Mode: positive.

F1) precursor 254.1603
69.0336 218 (C4H5O+ (loss of C7H15N5O)); 81.0699 73 (C6H9+ (loss of C5H11N5O2))
135.0231 55; 140.0818 74 (C6H10N3O+ (loss of C5H10N2O))
161.0296 45; 194.1284 177 (C10H16N3O+ (loss of CH4N2O))
195.1127 899 (C10H15N2O2+ (loss of CH5N3)); 219.0536 77
231.0023 49; 235.0258 87
237.0645 86; 237.1344 87 (C11H17N4O2+ (loss of NH3))
254.1610 999 (C11H20N5O2+ (precursor))
Annotation: [M+H]+ of C11H19N5O2; a weak lead is Verpacamide A, NC(N)=NCCCC1NC(=O)C2CCCN2C1=O or something close to it. Eluted at 95 s.
Chance of each structure for C11H19N5O2 [M+H]+: Verpacamide A, NC(N)=NCCCC1NC(=O)C2CCCN2C1=O (53%) | none of these (47%)

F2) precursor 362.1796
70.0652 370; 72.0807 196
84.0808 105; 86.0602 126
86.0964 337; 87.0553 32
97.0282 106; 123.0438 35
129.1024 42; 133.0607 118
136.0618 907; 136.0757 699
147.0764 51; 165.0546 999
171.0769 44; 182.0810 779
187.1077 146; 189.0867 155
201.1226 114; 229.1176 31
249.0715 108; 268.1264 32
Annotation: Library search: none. Formula: undetermined. Small ions: 147.0764 C5H11N2O3+, 136.0757 C8H10NO+, 136.0618 C5H6N5+, 97.0282 C5H5O2+, 86.0964 C5H12N+, 86.0602 C4H8NO+, 84.0808 C5H10N+, 72.0807 C4H10N+, 70.0652 C4H8N+. Commonly read as 136.0757 (tyrosine immonium), 136.0618 (protonated adenine), 86.0964 (leucine or isoleucine immonium), though other structures fit. Eluted at 97 s.

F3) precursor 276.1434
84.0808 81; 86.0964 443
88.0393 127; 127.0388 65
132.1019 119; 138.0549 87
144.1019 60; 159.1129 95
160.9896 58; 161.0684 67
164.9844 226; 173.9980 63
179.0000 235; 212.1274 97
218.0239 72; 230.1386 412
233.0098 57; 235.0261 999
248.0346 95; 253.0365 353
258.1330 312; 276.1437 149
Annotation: The ion is C12H22NO6+. A better scan would help confirm this. Some main peaks are unassigned, so the spectrum may be mixed. Eluted at 103 s.

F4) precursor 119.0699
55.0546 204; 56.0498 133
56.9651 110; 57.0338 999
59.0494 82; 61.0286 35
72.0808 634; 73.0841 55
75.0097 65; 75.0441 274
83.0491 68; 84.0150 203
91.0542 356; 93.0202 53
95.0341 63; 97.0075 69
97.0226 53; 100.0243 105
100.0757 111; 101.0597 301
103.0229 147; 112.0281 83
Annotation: Likely formula C5H10O3 ([M+H]+, ion C5H11O3+). Eluted at 107 s.

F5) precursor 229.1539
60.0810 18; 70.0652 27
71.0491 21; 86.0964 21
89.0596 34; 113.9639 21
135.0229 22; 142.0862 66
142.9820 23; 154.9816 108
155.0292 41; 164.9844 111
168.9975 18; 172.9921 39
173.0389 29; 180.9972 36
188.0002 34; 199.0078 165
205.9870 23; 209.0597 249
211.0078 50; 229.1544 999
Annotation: The ion is C11H21N2O3+. A better scan would help confirm this. Eluted at 107 s.

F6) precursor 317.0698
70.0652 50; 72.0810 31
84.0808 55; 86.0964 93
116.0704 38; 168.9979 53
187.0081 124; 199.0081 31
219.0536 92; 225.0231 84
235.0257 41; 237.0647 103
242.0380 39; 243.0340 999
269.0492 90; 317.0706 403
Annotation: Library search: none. Tentative formulas, best first: C14H13N4O3S+ (score 0.11, explains 98%). Small ions: 86.0964 C5H12N+, 84.0808 C5H10N+. Eluted at 108 s.

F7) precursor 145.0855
57.0338 302 (C3H5O+ (loss of C4H8O2)); 59.0494 703 (C3H7O+ (loss of C4H6O2))
62.9293 117; 71.0492 775 (C4H7O+ (loss of C3H6O2))
74.0600 47; 75.0441 46 (C3H7O2+ (loss of C4H6O))
83.0492 46 (C5H7O+ (loss of C2H6O2)); 84.0149 93
84.9595 97; 85.0281 70 (C4H5O2+ (loss of C3H8O))
87.0441 64 (C4H7O2+ (loss of C3H6O)); 89.0596 290 (C4H9O2+ (loss of C3H4O))
97.0075 51; 98.0599 53
99.0439 48 (C5H7O2+ (loss of C2H6O)); 100.0756 95
103.9555 81; 104.0392 87
112.0281 60; 121.9661 999
122.0192 508; 145.0858 462 (C7H13O3+ (precursor))
Annotation: Best ion formula, uncertain: C7H13O3+. Eluted at 112 s.

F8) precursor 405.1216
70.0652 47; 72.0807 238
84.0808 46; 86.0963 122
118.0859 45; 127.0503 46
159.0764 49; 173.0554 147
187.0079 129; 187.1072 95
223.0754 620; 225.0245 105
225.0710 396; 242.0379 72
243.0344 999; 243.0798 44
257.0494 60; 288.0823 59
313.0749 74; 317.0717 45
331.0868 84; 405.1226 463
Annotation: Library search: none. Formula: undetermined. Small ions: 173.0554 C6H9N2O4+, 86.0963 C5H12N+, 72.0807 C4H10N+. Eluted at 113 s.

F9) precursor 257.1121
70.0652 67 (C4H8N+ (loss of C7H9NO5)); 71.0493 33 (C4H7O+ (loss of C7H10N2O4))
72.0808 29 (C4H10N+ (loss of C7H7NO5)); 76.0393 148 (C2H6NO2+ (loss of C9H11NO3))
82.0650 21; 84.0807 312 (C5H10N+ (loss of C6H7NO5))
86.0966 20; 89.0598 79 (C4H9O2+ (loss of C7H8N2O3))
102.0261 19; 108.0441 102 (C6H6NO+ (loss of C5H11NO4))
110.0714 29; 125.0709 569 (C6H9N2O+ (loss of C5H8O4))
131.0699 25 (C6H11O3+ (loss of C5H6N2O2)); 193.1338 34
197.1278 61; 211.1436 165
219.0541 111; 237.0640 109
240.0862 417 (C11H14NO5+ (loss of NH3)); 257.1130 999 (C11H17N2O5+ (precursor))
Annotation: The ion is C11H17N2O5+. A better scan would help confirm this. Eluted at 114 s.
Chance of each structure for C11H16N2O5 [M+H]+: 1-(beta-Ribofuranosyl)-1,4-dihydronicotinamide, NC(=O)C1=CN(C2OC(CO)C(O)C2O)C=CC1 (42%) | O=C(O)C1CCCN1C(=O)C1CCCN1C(=O)O (5%) | none of these (53%)

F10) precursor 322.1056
56.0498 154 (C3H6N+); 70.0288 195 (C3H4NO+)
84.0445 48 (C4H6NO+); 100.0394 73 (C4H6NO2+)
102.0547 51 (C4H8NO2+); 104.0527 556 (C4H10NS+)
113.0709 159 (C5H9N2O+); 127.0501 372 (C5H7N2O2+ (loss of C6H13NO4S))
133.0318 279 (C5H9O2S+ (loss of C6H11N3O4)); 145.0608 429 (C5H9N2O3+ (loss of C6H11NO3S))
150.0583 999 (C5H12NO2S+ (loss of C6H8N2O4)); 159.0760 113 (C6H11N2O3+ (loss of C5H9NO3S))
161.0743 90 (C6H13N2OS+ (loss of C5H7NO5)); 171.0764 376 (C7H11N2O3+ (loss of C4H9NO3S))
173.0558 244 (C6H9N2O4+ (loss of C5H11NO2S)); 207.0797 145 (C7H15N2O3S+ (loss of C4H5NO3))
210.0873 393 (C9H12N3O3+ (loss of C2H8O3S)); 219.0793 71 (C8H15N2O3S+ (loss of C3H5NO3))
229.0181 112; 230.0209 45
256.0924 71 (C10H14N3O5+ (loss of CH6OS))
Annotation: [M+H]+ of C11H19N3O6S; a weak lead is Asp-Gly-Met, CSCCC(NC(=O)CNC(=O)C(N)CC(=O)O)C(=O)O or something close to it. Eluted at 115 s.
Chance of each structure for C11H19N3O6S [M+H]+: Asp-Gly-Met, CSCCC(NC(=O)CNC(=O)C(N)CC(=O)O)C(=O)O (11%) | none of these (89%)

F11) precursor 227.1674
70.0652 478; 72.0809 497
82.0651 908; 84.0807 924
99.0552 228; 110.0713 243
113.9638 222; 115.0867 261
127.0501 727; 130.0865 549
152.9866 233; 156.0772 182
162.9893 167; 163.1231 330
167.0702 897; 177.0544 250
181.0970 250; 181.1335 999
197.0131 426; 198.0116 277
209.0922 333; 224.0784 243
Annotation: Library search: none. Formula: undetermined. Eluted at 115 s.

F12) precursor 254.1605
69.0335 44 (C4H5O+ (loss of C7H15N5O)); 120.0807 51 (C8H10N+ (loss of C3H10N4O2))
194.1286 142 (C10H16N3O+ (loss of CH4N2O)); 195.1126 905 (C10H15N2O2+ (loss of CH5N3))
237.1343 89 (C11H17N4O2+ (loss of NH3)); 254.1608 999 (C11H20N5O2+ (precursor))
Annotation: [M+H]+ of C11H19N5O2; a weak lead is Verpacamide A, NC(N)=NCCCC1NC(=O)C2CCCN2C1=O or something close to it. Likely class: Carboxylic acids and derivatives. Eluted at 121 s.
Chance of each structure for C11H19N5O2 [M+H]+: Verpacamide A, NC(N)=NCCCC1NC(=O)C2CCCN2C1=O (59%) | none of these (41%)

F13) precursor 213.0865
70.0651 56 (C4H8N+ (loss of C5H5NO4)); 112.9908 46
125.0708 342 (C6H9N2O+ (loss of C3H4O3)); 131.0014 160
131.9297 136; 149.0121 253
149.9404 236; 153.0658 157 (C7H9N2O2+ (loss of C2H4O2))
167.0228 45; 195.0762 999 (C9H11N2O3+ (loss of H2O))
213.0896 72
Annotation: [M+H]+ of C9H12N2O4; a weak lead is O=C(O)CC1NC(=O)C2CCCN2C1=O or something close to it. Eluted at 121 s.
Chance of each structure for C9H12N2O4 [M+H]+: O=C(O)CC1NC(=O)C2CCCN2C1=O (53%) | none of these (47%)

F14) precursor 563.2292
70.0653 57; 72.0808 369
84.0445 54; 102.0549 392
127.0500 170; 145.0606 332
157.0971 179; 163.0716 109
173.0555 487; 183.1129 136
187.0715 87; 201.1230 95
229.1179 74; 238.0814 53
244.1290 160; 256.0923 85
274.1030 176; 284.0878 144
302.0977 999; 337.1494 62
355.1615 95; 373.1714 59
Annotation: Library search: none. Formula: undetermined. Small ions: 173.0555 C6H9N2O4+, 157.0971 C7H13N2O2+, 145.0606 C5H9N2O3+, 127.0500 C5H7N2O2+, 102.0549 C4H8NO2+, 84.0445 C4H6NO+, 72.0808 C4H10N+, 70.0653 C4H8N+. Eluted at 122 s.

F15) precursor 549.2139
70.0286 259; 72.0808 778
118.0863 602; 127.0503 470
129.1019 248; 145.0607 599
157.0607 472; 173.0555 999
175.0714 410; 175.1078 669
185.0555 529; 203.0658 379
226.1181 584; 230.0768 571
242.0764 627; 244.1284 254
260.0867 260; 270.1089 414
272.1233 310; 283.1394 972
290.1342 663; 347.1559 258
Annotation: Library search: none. Formula: undetermined. Small ions: 173.0555 C6H9N2O4+, 157.0607 C6H9N2O3+, 145.0607 C5H9N2O3+, 127.0503 C5H7N2O2+, 118.0863 C5H12NO2+, 72.0808 C4H10N+, 70.0286 C3H4NO+. Eluted at 125 s.

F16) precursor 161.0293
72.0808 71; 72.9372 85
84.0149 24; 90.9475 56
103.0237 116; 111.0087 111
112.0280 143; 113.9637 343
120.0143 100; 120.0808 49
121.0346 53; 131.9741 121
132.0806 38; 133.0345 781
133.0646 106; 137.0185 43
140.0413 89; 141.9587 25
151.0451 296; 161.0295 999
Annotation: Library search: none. Formula: undetermined. Neutral losses: CO to 133.0345. Eluted at 125 s.

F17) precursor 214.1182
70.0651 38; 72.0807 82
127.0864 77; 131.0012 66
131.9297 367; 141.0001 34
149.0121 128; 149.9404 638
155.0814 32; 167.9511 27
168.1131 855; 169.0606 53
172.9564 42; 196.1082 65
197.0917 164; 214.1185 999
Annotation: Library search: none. Formula: undetermined. Neutral losses: NH3 to 197.0917, CH2O2 to 168.1131. Small ions: 169.0606 C7H9N2O3+, 168.1131 C8H14N3O+, 127.0864 C6H11N2O+, 72.0807 C4H10N+. Eluted at 127 s.

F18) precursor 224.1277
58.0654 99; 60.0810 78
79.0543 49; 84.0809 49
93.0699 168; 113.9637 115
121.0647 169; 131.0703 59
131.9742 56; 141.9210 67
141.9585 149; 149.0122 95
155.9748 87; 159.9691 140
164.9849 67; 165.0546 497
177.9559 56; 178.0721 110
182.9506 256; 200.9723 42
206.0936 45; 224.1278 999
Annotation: Best ion formula, uncertain: C12H18NO3+. A better scan would help confirm this. Eluted at 128 s.

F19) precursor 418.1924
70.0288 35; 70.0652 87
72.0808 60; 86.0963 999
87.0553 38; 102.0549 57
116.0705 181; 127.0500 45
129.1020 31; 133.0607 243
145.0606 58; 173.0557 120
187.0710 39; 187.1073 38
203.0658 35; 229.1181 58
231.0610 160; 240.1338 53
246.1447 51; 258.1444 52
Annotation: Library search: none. Tentative formulas, best first: C19H29N3NaO6+ (score 0.11, explains 100%). Small ions: 173.0557 C6H9N2O4+, 145.0606 C5H9N2O3+, 116.0705 C5H10NO2+, 102.0549 C4H8NO2+, 86.0963 C5H12N+, 72.0808 C4H10N+, 70.0652 C4H8N+. Commonly read as 86.0963 (leucine or isoleucine immonium), though other structures fit. Eluted at 130 s.

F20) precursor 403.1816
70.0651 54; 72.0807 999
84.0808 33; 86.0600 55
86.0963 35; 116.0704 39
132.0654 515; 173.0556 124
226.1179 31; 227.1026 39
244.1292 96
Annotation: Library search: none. Formula: undetermined. Small ions: 173.0556 C6H9N2O4+, 132.0654 C5H10NO3+, 86.0600 C4H8NO+, 72.0807 C4H10N+, 70.0651 C4H8N+. Eluted at 130 s.

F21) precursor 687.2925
57.0337 31; 70.0653 103 (C4H8N+)
72.0808 206 (C4H10N+); 86.0600 272 (C4H8NO+)
143.0815 95 (C6H11N2O2+); 155.0811 36
171.0764 447 (C7H11N2O3+); 189.0868 999 (C7H13N2O4+)
228.0974 434 (C9H14N3O4+); 244.1285 35
246.1081 748 (C9H16N3O5+); 303.1305 114
313.1135 127; 341.1449 59
416.1769 926
Annotation: Best ion formula, uncertain: C27H43N8O13+. Eluted at 132 s.

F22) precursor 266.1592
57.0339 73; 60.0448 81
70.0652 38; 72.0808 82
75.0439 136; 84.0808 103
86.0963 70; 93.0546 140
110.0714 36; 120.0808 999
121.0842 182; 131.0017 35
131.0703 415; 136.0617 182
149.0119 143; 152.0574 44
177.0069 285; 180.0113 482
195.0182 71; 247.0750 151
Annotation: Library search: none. Formula: undetermined. Small ions: 136.0617 C5H6N5+, 131.0703 C6H11O3+, 120.0808 C8H10N+, 93.0546 C3H9O3+, 86.0963 C5H12N+, 84.0808 C5H10N+, 75.0439 C3H7O2+, 72.0808 C4H10N+, 60.0448 C2H6NO+, 57.0339 C3H5O+. Commonly read as 136.0617 (protonated adenine), 120.0808 (phenylalanine immonium), though other structures fit. Eluted at 132 s.

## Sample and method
Organism or sample type: Nasua nasua
MS platform: Q Exactive
Study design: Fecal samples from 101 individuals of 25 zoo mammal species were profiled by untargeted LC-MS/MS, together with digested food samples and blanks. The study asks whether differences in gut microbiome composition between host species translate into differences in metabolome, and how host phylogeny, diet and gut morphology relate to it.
Extract: 50% methanol
Material: feces
Method: LC-MS/MS, Q Exactive, DDA
Study: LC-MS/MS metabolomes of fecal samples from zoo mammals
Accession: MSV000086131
